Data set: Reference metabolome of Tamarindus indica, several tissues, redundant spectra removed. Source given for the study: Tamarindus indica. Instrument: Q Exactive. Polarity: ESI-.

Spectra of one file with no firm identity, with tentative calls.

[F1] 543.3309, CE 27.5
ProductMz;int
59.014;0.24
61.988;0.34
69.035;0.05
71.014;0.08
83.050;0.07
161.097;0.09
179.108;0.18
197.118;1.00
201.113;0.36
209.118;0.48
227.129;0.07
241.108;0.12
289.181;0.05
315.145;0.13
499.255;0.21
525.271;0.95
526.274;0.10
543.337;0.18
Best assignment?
By mass alone: 83.050 C5H7O-, 71.014 C3H3O2-, 59.014 C2H3O2-. Formula: undetermined. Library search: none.

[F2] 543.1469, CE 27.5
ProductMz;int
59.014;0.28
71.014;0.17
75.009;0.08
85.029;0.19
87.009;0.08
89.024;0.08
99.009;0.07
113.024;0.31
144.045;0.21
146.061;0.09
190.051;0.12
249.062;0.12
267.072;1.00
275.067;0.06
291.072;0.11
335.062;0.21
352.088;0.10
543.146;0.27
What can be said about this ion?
Tentative formulas, best first: C22H27N2O14- 0.82. Top candidate: [M-H]- of C22H28N2O14. If C22H27N2O14-: main product ions: 352.088 C12H18NO11-, 335.062 C12H15O11-, 291.072 C11H15O9-, 275.067 C13H11N2O5-, 267.072 C9H15O9-, 249.062 C9H13O8-, 190.051 C10H8NO3-, 146.061 C9H8NO-, 144.045 C9H6NO-, 113.024 C5H5O3-, 99.009 C4H3O3-, 89.024 C3H5O3-, 87.009 C3H3O3-, 85.029 C4H5O2-, 75.009 C2H3O3-, 71.014 C3H3O2-, 59.014 C2H3O2-. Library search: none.

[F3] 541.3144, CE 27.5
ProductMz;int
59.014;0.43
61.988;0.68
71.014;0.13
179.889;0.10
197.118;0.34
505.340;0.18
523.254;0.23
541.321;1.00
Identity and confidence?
By mass alone: 71.014 C3H3O2-, 59.014 C2H3O2-. Formula: undetermined. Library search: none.

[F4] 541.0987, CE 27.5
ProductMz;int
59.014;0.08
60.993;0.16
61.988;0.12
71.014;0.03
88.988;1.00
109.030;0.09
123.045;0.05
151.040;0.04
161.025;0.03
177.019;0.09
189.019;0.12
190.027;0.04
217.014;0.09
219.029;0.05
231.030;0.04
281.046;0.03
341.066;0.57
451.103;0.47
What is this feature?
By mass alone: 109.030 C6H5O2-, 59.014 C2H3O2-. Formula: undetermined. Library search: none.

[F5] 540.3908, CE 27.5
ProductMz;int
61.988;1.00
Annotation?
Ion formula probably C30H54NO7-.

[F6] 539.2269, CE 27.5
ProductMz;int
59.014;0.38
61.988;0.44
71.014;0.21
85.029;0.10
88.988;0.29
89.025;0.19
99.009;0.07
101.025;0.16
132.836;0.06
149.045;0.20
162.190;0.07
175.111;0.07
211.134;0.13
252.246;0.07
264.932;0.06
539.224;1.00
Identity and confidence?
By mass alone: 101.025 C4H5O3-, 99.009 C4H3O3-, 89.025 C3H5O3-, 85.029 C4H5O2-, 71.014 C3H3O2-, 59.014 C2H3O2-. Possible markers: 89.025 (lactate). Formula: undetermined. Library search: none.

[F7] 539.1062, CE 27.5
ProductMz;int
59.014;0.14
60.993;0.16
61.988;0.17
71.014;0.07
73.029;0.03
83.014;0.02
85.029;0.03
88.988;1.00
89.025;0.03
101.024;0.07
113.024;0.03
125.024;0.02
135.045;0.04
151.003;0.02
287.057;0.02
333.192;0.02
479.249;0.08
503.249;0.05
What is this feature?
By mass alone: 101.024 C4H5O3-, 71.014 C3H3O2-, 59.014 C2H3O2-. Formula: undetermined. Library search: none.

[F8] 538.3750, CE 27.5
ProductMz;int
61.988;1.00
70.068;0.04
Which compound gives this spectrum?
Ion formula probably C30H52NO7-.

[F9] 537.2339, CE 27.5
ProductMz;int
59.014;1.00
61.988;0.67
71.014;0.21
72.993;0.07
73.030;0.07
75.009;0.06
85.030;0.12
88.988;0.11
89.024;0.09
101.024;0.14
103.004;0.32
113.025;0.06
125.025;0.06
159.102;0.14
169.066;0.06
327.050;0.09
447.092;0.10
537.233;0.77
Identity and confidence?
By mass alone: 125.025 C6H5O3-, 113.025 C5H5O3-, 103.004 C3H3O4-, 101.024 C4H5O3-, 89.024 C3H5O3-, 85.030 C4H5O2-, 75.009 C2H3O3-, 73.030 C3H5O2-, 72.993 C2HO3-, 71.014 C3H3O2-, 59.014 C2H3O2-. Formula: undetermined. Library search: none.

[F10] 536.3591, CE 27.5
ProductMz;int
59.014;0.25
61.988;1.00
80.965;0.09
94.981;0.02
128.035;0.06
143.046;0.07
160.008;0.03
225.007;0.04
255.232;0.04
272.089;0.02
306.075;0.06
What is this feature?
By mass alone: 143.046 C5H7N2O3-, 128.035 C5H6NO3-, 59.014 C2H3O2-. Formula: undetermined. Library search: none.

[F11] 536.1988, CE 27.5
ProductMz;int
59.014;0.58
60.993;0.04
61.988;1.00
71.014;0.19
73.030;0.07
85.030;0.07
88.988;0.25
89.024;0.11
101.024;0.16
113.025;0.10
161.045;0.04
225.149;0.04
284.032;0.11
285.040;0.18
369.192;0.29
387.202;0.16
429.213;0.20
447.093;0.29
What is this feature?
By mass alone: 113.025 C5H5O3-, 101.024 C4H5O3-, 89.024 C3H5O3-, 85.030 C4H5O2-, 73.030 C3H5O2-, 71.014 C3H3O2-, 59.014 C2H3O2-. Formula: undetermined. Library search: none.

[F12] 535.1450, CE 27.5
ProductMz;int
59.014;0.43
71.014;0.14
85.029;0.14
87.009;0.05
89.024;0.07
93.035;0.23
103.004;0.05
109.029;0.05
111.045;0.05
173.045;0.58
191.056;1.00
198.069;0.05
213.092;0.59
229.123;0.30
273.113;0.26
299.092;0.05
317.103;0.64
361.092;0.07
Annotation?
Tentative formulas, best first: C25H27O13- 0.85. Top candidate: [M-H]- of C25H28O13. If C25H27O13-: main product ions: 317.103 C17H17O6-, 299.092 C17H15O5-, 273.113 C16H17O4-, 229.123 C15H17O2-, 213.092 C14H13O2-, 191.056 C7H11O6-, 173.045 C7H9O5-, 111.045 C6H7O2-, 109.029 C6H5O2-, 103.004 C3H3O4-, 93.035 C6H5O-, 89.024 C3H5O3-, 87.009 C3H3O3-, 85.029 C4H5O2-, 71.014 C3H3O2-, 59.014 C2H3O2-. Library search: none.

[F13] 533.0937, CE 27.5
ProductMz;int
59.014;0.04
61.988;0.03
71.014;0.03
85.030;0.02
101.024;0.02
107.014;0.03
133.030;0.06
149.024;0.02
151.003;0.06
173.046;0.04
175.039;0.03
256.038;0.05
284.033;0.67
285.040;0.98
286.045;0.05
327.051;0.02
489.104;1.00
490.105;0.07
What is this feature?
[M-H]- of C24H22O14; a weak lead is UNII-Y21Y84KXUM, O=C(O)CC(=O)OCC1OC(Oc2c(-c3ccc(O)cc3)oc3cc(O)cc(O)c3c2=O)C(O)C(O)C1O or something close to it.
Fragment ions: m/z 59.014 C2H3O2- | m/z 133.030 C8H5O2- | m/z 284.033 C15H8O6-• | m/z 285.040 C15H9O6- | m/z 489.104 C23H21O12-
Chance of each structure for C24H22O14 [M-H]-: UNII-Y21Y84KXUM, O=C(O)CC(=O)OCC1OC(Oc2c(-c3ccc(O)cc3)oc3cc(O)cc(O)c3c2=O)C(O)C(O)C1O: 0.35 | O=C(O)CC(=O)OC1C(CO)OC(Oc2c(-c3ccc(O)cc3)oc3cc(O)cc(O)c3c2=O)C(O)C1O: 0.08 | O=C(O)CC(=O)OC1C(O)C(CO)OC(Oc2c(-c3ccc(O)cc3)oc3cc(O)cc(O)c3c2=O)C1O: 0.07 | not listed: 0.50

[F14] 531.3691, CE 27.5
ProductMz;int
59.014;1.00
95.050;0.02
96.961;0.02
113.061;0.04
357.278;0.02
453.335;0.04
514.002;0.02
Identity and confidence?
C32H51O6-; most likely C32H52O6 as [M-H]-. No structure assigned.
Fragment ions: m/z 59.014 C2H3O2- | m/z 113.061 C6H9O2-

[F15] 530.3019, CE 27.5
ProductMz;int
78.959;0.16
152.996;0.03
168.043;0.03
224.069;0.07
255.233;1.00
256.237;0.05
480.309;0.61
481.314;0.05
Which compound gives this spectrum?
Likely the lipid LPC 16:0 (C24H50NO7P, [M+Cl]-).
Fragment ions: m/z 255.233 C16H31O2-

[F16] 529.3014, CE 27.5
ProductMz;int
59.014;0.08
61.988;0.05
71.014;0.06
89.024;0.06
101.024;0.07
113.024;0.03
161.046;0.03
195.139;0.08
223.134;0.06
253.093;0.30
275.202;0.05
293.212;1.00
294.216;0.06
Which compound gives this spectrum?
A weak lead: MGMG 18:3;O, C27H46O10, [M-H]-.
Fragment ions: m/z 59.014 C2H3O2- | m/z 71.014 C3H3O2- | m/z 89.024 C3H5O3- | m/z 101.024 C4H5O3- | m/z 195.139 C12H19O2- | m/z 223.134 C13H19O3- | m/z 253.093 C9H17O8- | m/z 275.202 C18H27O2- | m/z 293.212 C18H29O3-

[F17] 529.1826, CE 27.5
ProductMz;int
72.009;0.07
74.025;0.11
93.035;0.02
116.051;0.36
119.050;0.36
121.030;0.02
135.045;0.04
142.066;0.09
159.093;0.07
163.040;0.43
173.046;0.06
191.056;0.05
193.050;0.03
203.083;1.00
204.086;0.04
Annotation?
Ion formula probably C26H29N2O10-.
Fragment ions: m/z 72.009 C2H2NO2- | m/z 74.025 C2H4NO2- | m/z 116.051 C8H6N- | m/z 119.050 C8H7O- | m/z 142.066 C10H8N- | m/z 159.093 C10H11N2- | m/z 163.040 C9H7O3- | m/z 173.046 C7H9O5- | m/z 191.056 C7H11O6- | m/z 203.083 C11H11N2O2-

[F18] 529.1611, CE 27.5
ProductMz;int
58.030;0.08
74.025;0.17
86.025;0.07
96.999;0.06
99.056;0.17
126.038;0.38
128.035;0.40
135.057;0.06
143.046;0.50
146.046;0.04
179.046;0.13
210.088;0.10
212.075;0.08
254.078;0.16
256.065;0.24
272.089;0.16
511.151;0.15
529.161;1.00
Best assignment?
Mass differences fit H2O to 511.151. By mass alone: 146.046 C5H8NO4-, 143.046 C5H7N2O3-, 128.035 C5H6NO3-, 99.056 C4H7N2O-, 86.025 C3H4NO2-, 74.025 C2H4NO2-, 58.030 C2H4NO-. Possible markers: 74.025 (glycinate). Tentative formulas, best first: C21H29N4O10S- 0.11. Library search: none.

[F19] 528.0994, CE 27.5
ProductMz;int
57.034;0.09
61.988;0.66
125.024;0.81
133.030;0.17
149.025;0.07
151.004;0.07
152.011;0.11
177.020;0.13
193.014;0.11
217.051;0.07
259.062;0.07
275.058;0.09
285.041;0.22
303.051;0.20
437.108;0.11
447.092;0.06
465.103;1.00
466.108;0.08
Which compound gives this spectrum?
By mass alone: 125.024 C6H5O3-, 57.034 C3H5O-. Formula: undetermined. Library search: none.

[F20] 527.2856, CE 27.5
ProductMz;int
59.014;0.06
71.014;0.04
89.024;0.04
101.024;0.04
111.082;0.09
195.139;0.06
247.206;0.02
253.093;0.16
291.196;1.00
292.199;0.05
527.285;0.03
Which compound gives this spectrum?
C27H43O10-; most likely C27H44O10 as [M-H]-. No structure assigned.
Fragment ions: m/z 59.014 C2H3O2- | m/z 111.082 C7H11O- | m/z 195.139 C12H19O2- | m/z 253.093 C9H17O8- | m/z 291.196 C18H27O3- | m/z 527.285 C27H43O10- (precursor)

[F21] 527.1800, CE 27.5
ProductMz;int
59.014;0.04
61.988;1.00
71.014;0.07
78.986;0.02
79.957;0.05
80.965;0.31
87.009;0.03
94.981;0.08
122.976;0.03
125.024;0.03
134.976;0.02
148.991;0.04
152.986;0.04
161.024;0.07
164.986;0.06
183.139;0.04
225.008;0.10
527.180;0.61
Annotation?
The ion is C21H35O13S-. Much of the strong signal is not assigned to this ion.

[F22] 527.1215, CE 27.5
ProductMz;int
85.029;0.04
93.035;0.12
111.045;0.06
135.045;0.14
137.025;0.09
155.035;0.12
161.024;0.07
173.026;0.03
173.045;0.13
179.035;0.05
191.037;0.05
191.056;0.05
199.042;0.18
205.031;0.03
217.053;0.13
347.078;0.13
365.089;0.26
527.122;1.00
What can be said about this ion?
By mass alone: 155.035 C7H7O4-, 111.045 C6H7O2-, 93.035 C6H5O-, 85.029 C4H5O2-. Possible markers: 93.035 (phenolate). Formula: undetermined. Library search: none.

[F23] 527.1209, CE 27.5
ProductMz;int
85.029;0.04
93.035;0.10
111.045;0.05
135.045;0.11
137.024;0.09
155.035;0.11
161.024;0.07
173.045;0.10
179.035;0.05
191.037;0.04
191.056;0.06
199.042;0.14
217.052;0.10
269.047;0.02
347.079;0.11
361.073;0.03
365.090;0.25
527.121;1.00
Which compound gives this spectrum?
By mass alone: 155.035 C7H7O4-, 111.045 C6H7O2-, 93.035 C6H5O-, 85.029 C4H5O2-. Possible markers: 93.035 (phenolate). Formula: undetermined. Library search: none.

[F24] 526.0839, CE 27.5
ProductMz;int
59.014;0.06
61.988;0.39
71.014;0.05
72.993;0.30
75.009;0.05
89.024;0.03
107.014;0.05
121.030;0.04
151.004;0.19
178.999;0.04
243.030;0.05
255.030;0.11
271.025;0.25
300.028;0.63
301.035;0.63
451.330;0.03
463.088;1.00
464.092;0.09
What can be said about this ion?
By mass alone: 72.993 C2HO3-, 71.014 C3H3O2-, 59.014 C2H3O2-. Formula: undetermined. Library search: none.

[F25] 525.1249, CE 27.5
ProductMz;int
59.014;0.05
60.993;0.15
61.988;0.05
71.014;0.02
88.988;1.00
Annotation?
Ion formula probably C23H25O14-.
Fragment ions: m/z 59.014 C2H3O2- | m/z 60.993 CHO3- | m/z 88.988 C2HO4-
